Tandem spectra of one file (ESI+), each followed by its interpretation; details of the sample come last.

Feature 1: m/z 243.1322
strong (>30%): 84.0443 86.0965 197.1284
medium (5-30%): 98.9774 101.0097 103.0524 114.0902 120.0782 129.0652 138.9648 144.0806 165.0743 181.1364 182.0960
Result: Ion C11H19N2O4+, likely [M+H]+ of C11H18N2O4; structure open. Class: Carboxylic acids and derivatives. (p = 0.80). tR 2.2 min.
Chance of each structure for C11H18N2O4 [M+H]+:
Pyroglutamylleucine, CC(C)CC(NC(=O)C1CCC(=O)N1)C(=O)O 0.08
PyroglutamylIsoleucine, CCC(C)C(NC(=O)C1CCC(=O)N1)C(=O)O 0.04
something else 0.88
Peak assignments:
197.1284 = C10H17N2O2+ loss of CH2O2
144.0806 = C10H10N+ loss of CH9NO4
129.0652 = C5H9N2O2+
114.0902 = C6H12NO+
86.0965 = C5H12N+
84.0443 = C4H6NO+

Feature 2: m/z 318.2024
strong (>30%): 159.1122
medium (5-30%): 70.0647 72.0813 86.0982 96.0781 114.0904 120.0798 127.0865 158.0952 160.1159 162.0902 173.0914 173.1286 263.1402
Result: Ion C14H28N3O5+, likely [M+H]+ of C14H27N3O5; structure open. This scan alone may not settle the call. (p = 0.77). tR 2.3 min.
Chance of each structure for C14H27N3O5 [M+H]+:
Ser-Val-Leu, CC(C)CC(NC(=O)C(NC(=O)C(N)CO)C(C)C)C(=O)O 0.10
Ser-Val-Ile, CCC(C)C(NC(=O)C(NC(=O)C(N)CO)C(C)C)C(=O)O 0.05
something else 0.85
Peak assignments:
173.1286 = C8H17N2O2+
173.0914 = C7H13N2O3+
162.0902 = C10H12NO+
159.1122 = C7H15N2O2+
158.0952 = C11H12N+
127.0865 = C6H11N2O+
120.0798 = C8H10N+
114.0904 = C6H12NO+
72.0813 = C4H10N+
70.0647 = C4H8N+

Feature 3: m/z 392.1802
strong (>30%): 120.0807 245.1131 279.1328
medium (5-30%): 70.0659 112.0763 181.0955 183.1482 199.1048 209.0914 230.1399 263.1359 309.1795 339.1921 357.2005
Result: Fragments with one fitting formula: 120.0807 C8H10N+, 112.0763 C6H10NO+, 70.0659 C4H8N+. Commonly read as 120.0807 (phenylalanine immonium), 70.0659 (proline immonium), though other structures fit. tR 2.4 min.

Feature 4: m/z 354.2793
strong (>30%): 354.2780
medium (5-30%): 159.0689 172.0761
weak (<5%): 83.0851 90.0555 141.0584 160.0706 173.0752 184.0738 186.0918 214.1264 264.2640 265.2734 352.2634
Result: Fragments with one fitting formula: 90.0555 C3H8NO2+, 83.0851 C6H11+. tR 8.3 min.

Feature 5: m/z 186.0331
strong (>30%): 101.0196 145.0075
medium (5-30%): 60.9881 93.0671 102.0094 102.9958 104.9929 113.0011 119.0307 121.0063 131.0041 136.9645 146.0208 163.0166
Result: Unassigned. tR 14.8 min.

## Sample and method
Organism or sample type: Pseudomonas aeruginosa
Instrument: impact
Preparation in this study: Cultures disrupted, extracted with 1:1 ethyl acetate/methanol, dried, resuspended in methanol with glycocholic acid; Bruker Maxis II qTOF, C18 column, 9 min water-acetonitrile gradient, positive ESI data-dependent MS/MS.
Sample metadata: porcine gastric mucin % w/v: 1; strain: PAO1; time: 72 h; medium: Cordwell artificial sputum medium; setting: static 24-well plate, 37 C
Dataset: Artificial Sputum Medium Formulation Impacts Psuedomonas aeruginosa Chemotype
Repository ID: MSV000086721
